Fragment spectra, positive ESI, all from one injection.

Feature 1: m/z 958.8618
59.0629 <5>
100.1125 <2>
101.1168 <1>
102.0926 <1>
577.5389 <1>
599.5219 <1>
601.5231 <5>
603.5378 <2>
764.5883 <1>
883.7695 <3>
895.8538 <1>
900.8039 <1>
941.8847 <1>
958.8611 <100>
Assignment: Small ions: 102.0926 C5H12NO+, 100.1125 C6H14N+. RT 10.5 min.

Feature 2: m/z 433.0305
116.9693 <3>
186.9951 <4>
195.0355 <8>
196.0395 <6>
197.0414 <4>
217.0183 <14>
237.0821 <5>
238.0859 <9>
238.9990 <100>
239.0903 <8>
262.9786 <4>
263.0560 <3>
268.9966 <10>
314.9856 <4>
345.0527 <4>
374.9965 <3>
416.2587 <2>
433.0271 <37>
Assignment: Tentative formulas, best first: C13H15N4O9P2+ 0.10. RT 11.8 min.

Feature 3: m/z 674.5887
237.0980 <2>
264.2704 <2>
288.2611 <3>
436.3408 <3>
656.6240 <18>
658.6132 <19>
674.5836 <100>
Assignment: Ion formula probably C41H81KNO3+. Another ion of the same compound would help confirm this. RT 8.8 min.

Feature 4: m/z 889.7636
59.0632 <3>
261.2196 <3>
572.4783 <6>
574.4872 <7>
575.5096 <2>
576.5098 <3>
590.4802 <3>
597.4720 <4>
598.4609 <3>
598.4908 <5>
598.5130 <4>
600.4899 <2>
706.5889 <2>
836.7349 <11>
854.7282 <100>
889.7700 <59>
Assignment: Ion formula probably C55H102NO7+. The selected precursor is its M+1 isotope peak. RT 9.1 min.

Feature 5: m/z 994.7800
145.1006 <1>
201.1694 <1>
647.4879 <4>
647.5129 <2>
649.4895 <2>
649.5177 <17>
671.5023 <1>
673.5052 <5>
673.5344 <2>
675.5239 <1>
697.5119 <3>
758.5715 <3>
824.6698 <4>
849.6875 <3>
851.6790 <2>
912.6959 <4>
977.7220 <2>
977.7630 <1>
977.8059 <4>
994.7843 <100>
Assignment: Ion formula probably C65H104NO6+. RT 10.0 min.
Fragment ions: m/z 994.7843 C65H104NO6+ (precursor); m/z 977.7630 C65H101O6+ loss of NH3; m/z 912.6959 C63H92O4+•; m/z 851.6790 C57H89NO4+•; m/z 824.6698 C56H88O4+•; m/z 758.5715 C49H76NO5+; m/z 697.5119 C46H67NO4+•; m/z 673.5344 C49H69O+; m/z 673.5052 C44H67NO4+•; m/z 671.5023 C45H67O4+; m/z 649.5177 C43H69O4+; m/z 649.4895 C45H63NO2+•; m/z 647.5129 C39H69NO6+•; m/z 647.4879 C46H63O2+

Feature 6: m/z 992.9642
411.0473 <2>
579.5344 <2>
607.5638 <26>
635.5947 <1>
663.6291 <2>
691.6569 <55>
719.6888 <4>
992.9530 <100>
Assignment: The ion is C63H126NO6+. RT 12.2 min.

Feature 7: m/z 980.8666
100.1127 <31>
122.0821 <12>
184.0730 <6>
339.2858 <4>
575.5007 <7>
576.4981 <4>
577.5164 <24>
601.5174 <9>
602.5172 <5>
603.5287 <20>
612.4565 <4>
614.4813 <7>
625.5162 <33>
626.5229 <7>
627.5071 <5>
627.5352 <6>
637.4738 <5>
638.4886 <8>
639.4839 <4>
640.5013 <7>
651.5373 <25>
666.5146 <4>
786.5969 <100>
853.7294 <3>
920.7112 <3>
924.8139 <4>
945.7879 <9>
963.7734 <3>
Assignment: Small ions: 122.0821 C4H12NO3+, 100.1127 C6H14N+. RT 10.4 min.

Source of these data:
Sample origin: Homo sapiens
Method: positive mode QTOF
Clinical group: healthy control
Material: fasted plasma
Study: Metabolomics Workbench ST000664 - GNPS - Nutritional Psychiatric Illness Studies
